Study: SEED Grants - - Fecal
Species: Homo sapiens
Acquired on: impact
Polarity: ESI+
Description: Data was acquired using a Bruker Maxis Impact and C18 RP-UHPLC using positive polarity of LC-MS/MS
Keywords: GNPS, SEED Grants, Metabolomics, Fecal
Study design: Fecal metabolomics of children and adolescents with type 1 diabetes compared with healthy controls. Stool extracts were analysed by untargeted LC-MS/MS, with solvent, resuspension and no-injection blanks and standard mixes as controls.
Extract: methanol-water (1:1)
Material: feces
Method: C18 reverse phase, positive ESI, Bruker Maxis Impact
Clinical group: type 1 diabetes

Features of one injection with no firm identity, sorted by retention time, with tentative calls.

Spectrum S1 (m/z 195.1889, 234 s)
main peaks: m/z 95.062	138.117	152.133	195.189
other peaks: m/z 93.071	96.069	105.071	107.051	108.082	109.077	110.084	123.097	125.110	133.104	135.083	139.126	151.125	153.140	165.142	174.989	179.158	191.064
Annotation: Small ions: 153.140 C9H17N2+, 151.125 C9H15N2+, 95.062 C5H7N2+.

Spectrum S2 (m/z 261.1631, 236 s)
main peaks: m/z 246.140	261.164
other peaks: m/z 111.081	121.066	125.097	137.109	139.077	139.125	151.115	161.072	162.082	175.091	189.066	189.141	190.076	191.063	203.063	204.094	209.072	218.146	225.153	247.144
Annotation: Formula candidates: C12H25N2O2S+ (66% of fragment height).

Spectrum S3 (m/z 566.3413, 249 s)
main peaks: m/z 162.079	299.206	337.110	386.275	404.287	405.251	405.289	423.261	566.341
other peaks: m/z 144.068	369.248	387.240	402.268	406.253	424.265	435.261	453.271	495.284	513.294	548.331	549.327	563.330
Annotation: Mass differences fit H2O to 548.331, C6H10O5 to 404.287, C6H12O6 to 386.275.

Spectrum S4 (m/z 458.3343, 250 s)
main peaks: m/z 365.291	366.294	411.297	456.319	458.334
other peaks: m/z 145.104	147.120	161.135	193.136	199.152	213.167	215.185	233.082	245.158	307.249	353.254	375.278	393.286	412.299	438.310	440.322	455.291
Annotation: Formula candidates: C25H48NO4S+ (93% of fragment height).

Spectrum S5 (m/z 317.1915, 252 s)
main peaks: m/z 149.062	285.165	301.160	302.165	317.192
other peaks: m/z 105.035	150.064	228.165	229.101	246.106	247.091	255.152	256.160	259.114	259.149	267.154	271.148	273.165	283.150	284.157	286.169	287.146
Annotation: Mass differences fit CH4O to 285.165. Formula candidates: C15H29N2O3S+ (92% of fragment height).

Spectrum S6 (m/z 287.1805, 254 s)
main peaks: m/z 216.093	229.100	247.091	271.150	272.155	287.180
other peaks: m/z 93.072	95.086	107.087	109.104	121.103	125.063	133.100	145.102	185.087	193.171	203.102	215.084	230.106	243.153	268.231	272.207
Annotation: Tentative composition C22H23+. (p = 0.51).
Peaks:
  287.180 = C22H23+ (precursor)
  271.150 = C21H19+
  229.100 = C18H13+
  215.084 = C17H11+
  145.102 = C11H13+
  133.100 = C10H13+
  107.087 = C8H11+
  95.086 = C7H11+

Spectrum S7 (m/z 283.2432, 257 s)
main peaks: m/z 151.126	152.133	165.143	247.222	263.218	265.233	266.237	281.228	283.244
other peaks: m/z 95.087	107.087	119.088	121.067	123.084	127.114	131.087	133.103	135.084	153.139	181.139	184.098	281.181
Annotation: Mass differences fit H2O to 265.233, 2 H2O to 247.222. Small ions: 107.087 C8H11+, 95.087 C7H11+.

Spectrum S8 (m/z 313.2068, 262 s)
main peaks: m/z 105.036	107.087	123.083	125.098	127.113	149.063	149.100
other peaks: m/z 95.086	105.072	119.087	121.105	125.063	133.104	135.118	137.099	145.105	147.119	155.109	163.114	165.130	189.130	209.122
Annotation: Small ions: 165.130 C11H17O+, 135.118 C10H15+, 123.083 C8H11O+, 107.087 C8H11+.

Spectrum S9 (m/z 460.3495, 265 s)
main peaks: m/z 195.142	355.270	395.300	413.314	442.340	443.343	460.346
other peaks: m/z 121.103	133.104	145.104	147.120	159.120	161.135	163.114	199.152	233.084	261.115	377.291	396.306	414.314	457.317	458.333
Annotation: Mass differences fit H2O to 442.340. Small ions: 121.103 C9H13+. Formula candidates: C25H50NO4S+ (91% of fragment height).

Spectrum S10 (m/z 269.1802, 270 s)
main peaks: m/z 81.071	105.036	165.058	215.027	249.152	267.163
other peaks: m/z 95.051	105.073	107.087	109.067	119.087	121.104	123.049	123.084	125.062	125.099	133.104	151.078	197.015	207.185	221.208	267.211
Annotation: Small ions: 107.087 C8H11+, 81.071 C6H9+.

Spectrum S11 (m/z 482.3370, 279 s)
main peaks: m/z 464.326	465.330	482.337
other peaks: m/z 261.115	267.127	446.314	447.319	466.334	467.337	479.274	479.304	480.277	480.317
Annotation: Mass differences fit H2O to 464.326. Formula candidates: C23H48NO9+ (79% of fragment height).

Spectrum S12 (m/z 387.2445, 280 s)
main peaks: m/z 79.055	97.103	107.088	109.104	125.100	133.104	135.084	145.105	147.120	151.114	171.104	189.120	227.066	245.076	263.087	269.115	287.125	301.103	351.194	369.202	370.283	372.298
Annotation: Small ions: 97.103 C7H13+.

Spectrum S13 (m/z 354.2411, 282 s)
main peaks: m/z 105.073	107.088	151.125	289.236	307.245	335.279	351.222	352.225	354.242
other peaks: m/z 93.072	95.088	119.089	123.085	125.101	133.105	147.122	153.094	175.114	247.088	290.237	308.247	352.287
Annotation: Small ions: 151.125 C9H15N2+, 93.072 C7H9+.

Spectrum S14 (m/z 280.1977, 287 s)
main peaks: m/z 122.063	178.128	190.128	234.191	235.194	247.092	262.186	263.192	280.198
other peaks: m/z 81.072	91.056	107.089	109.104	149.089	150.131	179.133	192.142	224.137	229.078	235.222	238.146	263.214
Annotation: Mass differences fit H2O to 262.186, CH2O2 to 234.191.

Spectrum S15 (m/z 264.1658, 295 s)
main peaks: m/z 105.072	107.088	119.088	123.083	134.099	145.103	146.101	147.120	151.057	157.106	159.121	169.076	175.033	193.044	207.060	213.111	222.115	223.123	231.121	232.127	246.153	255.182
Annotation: Mass differences fit H2O to 246.153.

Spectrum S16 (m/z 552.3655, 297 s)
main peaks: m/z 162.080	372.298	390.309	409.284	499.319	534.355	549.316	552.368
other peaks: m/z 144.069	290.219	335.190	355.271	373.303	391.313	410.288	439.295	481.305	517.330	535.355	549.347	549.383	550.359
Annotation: Mass differences fit H2O to 534.355, H2O + NH3 to 517.330, C6H10O5 to 390.309, C6H12O6 to 372.298. Formula candidates: C27H55NO8P+ (81% of fragment height); C29H50N3O7+ (81% of fragment height). If right, neutral C27H54NO8P, [M+H]+. Assuming C27H55NO8P+: main product ions: 534.355 C27H53NO7P+, 517.330 C27H50O7P+, 499.319 C27H48O6P+, 481.305 C27H46O5P+, 439.295 C25H44O4P+.

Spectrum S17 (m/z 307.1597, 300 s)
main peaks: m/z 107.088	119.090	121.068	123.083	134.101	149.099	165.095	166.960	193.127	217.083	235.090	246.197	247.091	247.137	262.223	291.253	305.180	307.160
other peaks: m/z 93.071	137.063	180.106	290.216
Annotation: Mass differences fit C2H4O2 to 247.137. Small ions: 93.071 C7H9+.

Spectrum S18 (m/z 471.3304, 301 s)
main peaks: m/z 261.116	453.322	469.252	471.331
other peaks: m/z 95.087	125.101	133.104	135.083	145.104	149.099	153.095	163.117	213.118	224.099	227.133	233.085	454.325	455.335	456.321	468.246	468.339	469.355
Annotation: Mass differences fit H2O to 453.322. Small ions: 95.087 C7H11+.

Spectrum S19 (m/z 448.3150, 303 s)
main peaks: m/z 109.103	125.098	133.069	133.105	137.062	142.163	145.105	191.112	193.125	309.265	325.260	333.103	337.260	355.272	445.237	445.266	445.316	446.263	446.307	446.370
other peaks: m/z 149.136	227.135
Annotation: Small ions: 125.098 C8H13O+, 109.103 C8H13+.

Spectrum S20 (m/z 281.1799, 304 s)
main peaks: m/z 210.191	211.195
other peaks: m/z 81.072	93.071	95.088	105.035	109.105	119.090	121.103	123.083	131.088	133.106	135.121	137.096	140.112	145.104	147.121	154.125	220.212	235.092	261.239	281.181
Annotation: Small ions: 121.103 C9H13+, 95.088 C7H11+.

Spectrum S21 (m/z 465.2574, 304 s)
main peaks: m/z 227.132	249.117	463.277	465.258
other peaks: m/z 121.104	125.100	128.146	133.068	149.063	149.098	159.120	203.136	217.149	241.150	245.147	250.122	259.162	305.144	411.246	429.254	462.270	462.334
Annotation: No annotation.

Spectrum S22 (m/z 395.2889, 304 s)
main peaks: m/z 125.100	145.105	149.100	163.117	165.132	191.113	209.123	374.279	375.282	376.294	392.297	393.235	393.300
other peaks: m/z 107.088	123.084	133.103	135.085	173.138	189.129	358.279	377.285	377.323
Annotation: Mass differences fit HF to 375.282.
